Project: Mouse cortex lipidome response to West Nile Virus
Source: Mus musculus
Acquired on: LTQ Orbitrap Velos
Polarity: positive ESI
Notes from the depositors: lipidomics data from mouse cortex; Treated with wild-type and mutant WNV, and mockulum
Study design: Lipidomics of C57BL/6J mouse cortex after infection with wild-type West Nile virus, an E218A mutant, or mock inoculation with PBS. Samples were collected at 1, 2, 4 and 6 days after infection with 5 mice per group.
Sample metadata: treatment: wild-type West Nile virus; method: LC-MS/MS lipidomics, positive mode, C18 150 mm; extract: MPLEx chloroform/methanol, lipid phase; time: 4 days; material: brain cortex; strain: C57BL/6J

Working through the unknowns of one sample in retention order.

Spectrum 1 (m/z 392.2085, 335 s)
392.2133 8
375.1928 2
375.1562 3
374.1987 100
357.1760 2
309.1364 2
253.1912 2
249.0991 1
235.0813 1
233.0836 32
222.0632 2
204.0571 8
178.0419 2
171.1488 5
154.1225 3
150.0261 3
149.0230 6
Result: C21H31ClN3O2+; most likely C21H30ClN3O2 as [M+H]+. No structure assigned. (p = 0.73).
Assigned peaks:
- 392.2133: C21H31ClN3O2+ (precursor)
- 374.1987: C21H29ClN3O+ (loss of H2O)
- 233.0836: C13H14ClN2+
- 204.0571: C12H11ClN+
- 171.1488: C9H19N2O+

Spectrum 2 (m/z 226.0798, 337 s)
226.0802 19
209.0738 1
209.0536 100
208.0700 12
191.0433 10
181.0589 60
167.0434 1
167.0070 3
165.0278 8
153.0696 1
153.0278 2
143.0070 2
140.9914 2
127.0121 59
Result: Best ion formula, uncertain: C12H15ClNO+. What was isolated is the M+2 isotope of that ion.

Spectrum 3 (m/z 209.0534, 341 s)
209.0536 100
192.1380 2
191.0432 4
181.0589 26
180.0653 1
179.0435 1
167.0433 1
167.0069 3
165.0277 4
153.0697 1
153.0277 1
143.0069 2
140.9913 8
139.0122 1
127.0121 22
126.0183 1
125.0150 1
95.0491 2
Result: Best ion formula, uncertain: C12H12ClO+. What was isolated is the M+2 isotope of that ion.

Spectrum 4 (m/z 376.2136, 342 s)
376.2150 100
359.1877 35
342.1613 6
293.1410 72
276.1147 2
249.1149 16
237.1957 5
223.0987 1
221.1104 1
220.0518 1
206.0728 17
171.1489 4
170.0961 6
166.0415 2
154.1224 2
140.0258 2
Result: C21H31ClN3O+; most likely C21H30ClN3O as [M+H]+. No structure assigned. (p = 0.78).
Assigned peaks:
- 376.2150: C21H31ClN3O+ (precursor)
- 359.1877: C21H28ClN2O+ (loss of NH3)
- 293.1410: C16H22ClN2O+ (loss of C5H9N)
- 249.1149: C14H18ClN2+
- 237.1957: C14H25N2O+
- 206.0728: C12H13ClN+
- 171.1489: C9H19N2O+
- 170.0961: C12H12N+

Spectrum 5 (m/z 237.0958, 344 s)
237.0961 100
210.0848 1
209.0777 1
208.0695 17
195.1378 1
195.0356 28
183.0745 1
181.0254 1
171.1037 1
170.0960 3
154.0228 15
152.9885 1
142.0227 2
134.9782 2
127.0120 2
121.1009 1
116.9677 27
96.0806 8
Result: No annotation.

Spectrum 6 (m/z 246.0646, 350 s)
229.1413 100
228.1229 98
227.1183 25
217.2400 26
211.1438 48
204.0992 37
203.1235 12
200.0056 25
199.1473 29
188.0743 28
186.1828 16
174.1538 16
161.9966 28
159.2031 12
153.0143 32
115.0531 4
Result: The ion is C12H14ClNNaO+. This ion alone may not settle the call. Some main peaks are unassigned, so the spectrum may be mixed.

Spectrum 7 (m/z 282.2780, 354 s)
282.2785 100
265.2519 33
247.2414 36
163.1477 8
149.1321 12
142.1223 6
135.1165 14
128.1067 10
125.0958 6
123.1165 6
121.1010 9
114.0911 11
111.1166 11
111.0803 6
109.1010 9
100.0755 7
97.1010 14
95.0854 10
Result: Tentatively the lipid FA 18:1 amide (C18H35NO, [M+H]+). (p = 0.53).
Assigned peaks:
- 282.2785: C18H36NO+ (precursor)
- 265.2519: C18H33O+ (loss of NH3)
- 247.2414: C18H31+ (loss of H2O + NH3)
- 149.1321: C11H17+
- 142.1223: C8H16NO+
- 135.1165: C10H15+
- 128.1067: C7H14NO+
- 125.0958: C8H13O+
- 123.1165: C9H15+
- 121.1010: C9H13+
- 114.0911: C6H12NO+
- 111.1166: C8H15+
- 111.0803: C7H11O+
- 109.1010: C8H13+
- 100.0755: C5H10NO+
- 97.1010: C7H13+
- 95.0854: C7H11+

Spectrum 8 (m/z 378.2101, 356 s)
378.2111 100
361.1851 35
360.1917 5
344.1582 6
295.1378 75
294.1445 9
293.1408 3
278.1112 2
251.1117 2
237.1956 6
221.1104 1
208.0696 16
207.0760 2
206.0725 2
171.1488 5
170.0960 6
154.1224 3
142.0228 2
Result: Formula candidates: C16H29N5NaO4+ 0.13. Mass differences fit NH3 to 361.1851. By mass alone: 171.1488 C9H19N2O+, 170.0960 C12H12N+.

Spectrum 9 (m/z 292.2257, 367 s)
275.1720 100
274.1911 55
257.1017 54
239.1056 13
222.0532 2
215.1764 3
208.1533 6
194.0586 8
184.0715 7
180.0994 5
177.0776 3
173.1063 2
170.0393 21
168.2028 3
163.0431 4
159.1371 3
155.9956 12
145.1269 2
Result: Best ion formula, uncertain: C18H30NO2+. Some main peaks are unassigned, so the spectrum may be mixed.

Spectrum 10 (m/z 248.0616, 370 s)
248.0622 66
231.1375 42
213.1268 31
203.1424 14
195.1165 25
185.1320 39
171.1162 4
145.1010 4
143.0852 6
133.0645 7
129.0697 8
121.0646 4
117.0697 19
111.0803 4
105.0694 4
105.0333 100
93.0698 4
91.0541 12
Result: No annotation.

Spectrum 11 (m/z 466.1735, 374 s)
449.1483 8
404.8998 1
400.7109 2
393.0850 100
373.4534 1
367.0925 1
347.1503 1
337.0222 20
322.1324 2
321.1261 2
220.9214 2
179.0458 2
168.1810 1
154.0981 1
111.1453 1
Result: Formula candidates: C28H24N3O4+ 0.81. Under C28H24N3O4+: peaks explained: 449.1483 C28H21N2O4+, 393.0850 C24H13N2O4+.

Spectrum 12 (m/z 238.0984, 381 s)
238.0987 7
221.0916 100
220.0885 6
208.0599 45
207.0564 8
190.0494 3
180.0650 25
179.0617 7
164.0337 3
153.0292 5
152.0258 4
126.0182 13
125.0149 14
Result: The ion is C13H17ClNO+. Some main peaks are unassigned, so the spectrum may be mixed.

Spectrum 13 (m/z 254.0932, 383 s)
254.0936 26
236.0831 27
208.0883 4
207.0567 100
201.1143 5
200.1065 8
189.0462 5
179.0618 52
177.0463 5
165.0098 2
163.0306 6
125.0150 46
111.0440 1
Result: Tentatively 2-(2-chlorophenyl)-2-[hydroxy(methyl)amino]cyclohexan-1-one, CN(O)C1(c2ccccc2Cl)CCCCC1=O (C13H16ClNO2, [M+H]+). Likely class: Benzene and substituted derivatives. (p = 0.56).
Possible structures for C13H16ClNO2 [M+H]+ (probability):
- 2-(2-chlorophenyl)-2-[hydroxy(methyl)amino]cyclohexan-1-one, CN(O)C1(c2ccccc2Cl)CCCCC1=O, p=56%
- Cyclohexanone, 2-(2-chlorophenyl)-6-hydroxy-2-(methylamino), CNC1(c2ccccc2Cl)CCCC(O)C1=O, p=14%
- none of these, p=30%
Assigned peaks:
- 254.0936: C13H17ClNO2+ (precursor)
- 236.0831: C13H15ClNO+ (loss of H2O)
- 208.0883: C12H15ClN+ (loss of CH2O2)
- 207.0567: C12H12ClO+ (loss of CH5NO)
- 200.1065: C13H14NO+ (loss of H3ClO)
- 189.0462: C12H10Cl+ (loss of CH7NO2)
- 179.0618: C11H12Cl+ (loss of C2H5NO2)
- 177.0463: C11H10Cl+ (loss of C2H7NO2)
- 163.0306: C10H8Cl+ (loss of C3H9NO2)
- 125.0150: C7H6Cl+

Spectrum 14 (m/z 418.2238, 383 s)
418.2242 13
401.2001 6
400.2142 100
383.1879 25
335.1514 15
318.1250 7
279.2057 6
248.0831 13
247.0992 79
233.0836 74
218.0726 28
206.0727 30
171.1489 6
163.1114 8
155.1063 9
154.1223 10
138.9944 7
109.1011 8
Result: C23H33ClN3O2+; most likely C23H32ClN3O2 as [M+H]+. No structure assigned. (p = 0.73).
Assigned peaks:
- 418.2242: C23H33ClN3O2+ (precursor)
- 400.2142: C23H31ClN3O+ (loss of H2O)
- 383.1879: C23H28ClN2O+ (loss of H2O + NH3)
- 335.1514: C18H24ClN2O2+ (loss of C5H9N)
- 318.1250: C18H21ClNO2+
- 279.2057: C16H27N2O2+
- 248.0831: C14H15ClNO+
- 247.0992: C14H16ClN2+
- 233.0836: C13H14ClN2+
- 218.0726: C13H13ClN+
- 206.0727: C12H13ClN+
- 171.1489: C9H19N2O+
- 163.1114: C11H15O+
- 155.1063: C9H15O2+
- 154.1223: C9H16NO+
- 138.9944: C7H4ClO+
- 109.1011: C8H13+

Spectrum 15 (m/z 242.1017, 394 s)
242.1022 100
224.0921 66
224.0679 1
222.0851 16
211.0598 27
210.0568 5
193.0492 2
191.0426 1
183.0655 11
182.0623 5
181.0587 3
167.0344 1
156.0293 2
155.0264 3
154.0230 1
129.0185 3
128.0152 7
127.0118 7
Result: Best ion formula, uncertain: C11H16NO5+. This scan alone may not settle the call. (p = 0.76).
Assigned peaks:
- 242.1022: C11H16NO5+ (precursor)
- 224.0921: C11H14NO4+ (loss of H2O)
- 211.0598: C10H11O5+ (loss of CH5N)
- 183.0655: C9H11O4+ (loss of C2H5NO)

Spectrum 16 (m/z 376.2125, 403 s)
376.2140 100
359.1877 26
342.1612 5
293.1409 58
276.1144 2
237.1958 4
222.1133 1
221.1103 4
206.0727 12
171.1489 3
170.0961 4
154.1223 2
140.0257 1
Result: C21H31ClN3O+; most likely C21H30ClN3O as [M+H]+. No structure assigned. (p = 0.78).
Assigned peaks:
- 376.2140: C21H31ClN3O+ (precursor)
- 359.1877: C21H28ClN2O+ (loss of NH3)
- 293.1409: C16H22ClN2O+ (loss of C5H9N)
- 237.1958: C14H25N2O+
- 206.0727: C12H13ClN+
- 171.1489: C9H19N2O+
- 170.0961: C12H12N+

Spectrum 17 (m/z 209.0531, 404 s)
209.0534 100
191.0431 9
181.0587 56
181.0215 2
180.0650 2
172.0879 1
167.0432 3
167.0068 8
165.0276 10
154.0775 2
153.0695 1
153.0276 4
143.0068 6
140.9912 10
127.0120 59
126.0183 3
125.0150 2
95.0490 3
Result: The ion is C12H12ClO+. What was isolated is the M+2 isotope of that ion.

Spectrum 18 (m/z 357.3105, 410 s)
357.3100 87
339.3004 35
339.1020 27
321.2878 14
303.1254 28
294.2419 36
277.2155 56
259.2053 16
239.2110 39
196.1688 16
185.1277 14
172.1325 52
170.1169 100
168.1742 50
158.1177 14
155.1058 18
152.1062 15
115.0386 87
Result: Best ion formula, uncertain: C20H41N2O3+. (p = 0.72).
Assigned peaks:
- 357.3100: C20H41N2O3+ (precursor)
- 339.3004: C20H39N2O2+ (loss of H2O)
- 321.2878: C20H37N2O+ (loss of 2 H2O)
- 294.2419: C18H32NO2+ (loss of C2H9NO)
- 239.2110: C14H27N2O+
- 196.1688: C12H22NO+
- 185.1277: C9H17N2O2+
- 172.1325: C9H18NO2+
- 170.1169: C9H16NO2+
- 168.1742: C11H22N+
- 158.1177: C8H16NO2+
- 155.1058: C9H15O2+
- 152.1062: C9H14NO+
- 115.0386: C5H7O3+

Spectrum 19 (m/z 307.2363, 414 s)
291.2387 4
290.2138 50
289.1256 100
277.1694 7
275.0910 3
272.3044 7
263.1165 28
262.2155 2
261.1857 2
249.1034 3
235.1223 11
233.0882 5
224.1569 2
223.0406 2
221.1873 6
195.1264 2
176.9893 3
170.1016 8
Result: Best ion formula, uncertain: C18H31N2O2+. Some main peaks are unassigned, so the spectrum may be mixed.

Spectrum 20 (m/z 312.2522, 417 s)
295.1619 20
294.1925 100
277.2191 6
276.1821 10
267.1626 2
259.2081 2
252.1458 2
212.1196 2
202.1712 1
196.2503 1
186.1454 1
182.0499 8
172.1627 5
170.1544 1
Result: Best ion formula, uncertain: C18H34NO3+. This ion alone may not settle the call. Some main peaks are unassigned, so the spectrum may be mixed.

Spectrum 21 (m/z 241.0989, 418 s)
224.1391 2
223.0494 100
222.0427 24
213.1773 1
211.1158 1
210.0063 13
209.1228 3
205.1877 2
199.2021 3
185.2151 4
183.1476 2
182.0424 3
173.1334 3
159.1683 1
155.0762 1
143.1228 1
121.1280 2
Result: Reads as iron adduct ion (FeC10H21N2O+). This scan alone may not settle the call. (p = 0.88)

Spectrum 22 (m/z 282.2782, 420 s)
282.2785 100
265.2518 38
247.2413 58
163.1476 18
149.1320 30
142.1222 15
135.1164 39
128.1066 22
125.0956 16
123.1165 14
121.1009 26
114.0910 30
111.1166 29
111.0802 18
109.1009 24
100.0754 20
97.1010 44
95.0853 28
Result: Tentatively the lipid FA 18:1 amide (C18H35NO, [M+H]+). (p = 0.53).
Assigned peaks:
- 282.2785: C18H36NO+ (precursor)
- 265.2518: C18H33O+ (loss of NH3)
- 247.2413: C18H31+ (loss of H2O + NH3)
- 149.1320: C11H17+
- 142.1222: C8H16NO+
- 135.1164: C10H15+
- 128.1066: C7H14NO+
- 125.0956: C8H13O+
- 123.1165: C9H15+
- 121.1009: C9H13+
- 114.0910: C6H12NO+
- 111.1166: C8H15+
- 111.0802: C7H11O+
- 109.1009: C8H13+
- 100.0754: C5H10NO+
- 97.1010: C7H13+
- 95.0853: C7H11+

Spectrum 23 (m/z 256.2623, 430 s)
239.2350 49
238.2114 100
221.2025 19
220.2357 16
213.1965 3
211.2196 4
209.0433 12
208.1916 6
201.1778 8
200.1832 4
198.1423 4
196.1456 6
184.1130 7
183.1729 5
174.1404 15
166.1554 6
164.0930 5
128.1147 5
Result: Best ion formula, uncertain: C16H34NO+. Some main peaks are unassigned, so the spectrum may be mixed.

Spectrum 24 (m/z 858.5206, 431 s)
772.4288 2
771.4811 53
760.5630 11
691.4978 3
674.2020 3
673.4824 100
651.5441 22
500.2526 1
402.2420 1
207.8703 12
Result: C46H78NNaO10P+; most likely C46H78NO10P as [M+Na]+. No structure assigned. Likely class: Glycerophospholipids. This scan alone may not settle the call. (p = 0.91)

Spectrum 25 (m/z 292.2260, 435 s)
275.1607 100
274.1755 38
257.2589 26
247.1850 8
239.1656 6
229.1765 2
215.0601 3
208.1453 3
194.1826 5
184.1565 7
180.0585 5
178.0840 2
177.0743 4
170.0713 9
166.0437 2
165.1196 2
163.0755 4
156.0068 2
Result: Best ion formula, uncertain: C18H30NO2+. Some main peaks are unassigned, so the spectrum may be mixed.
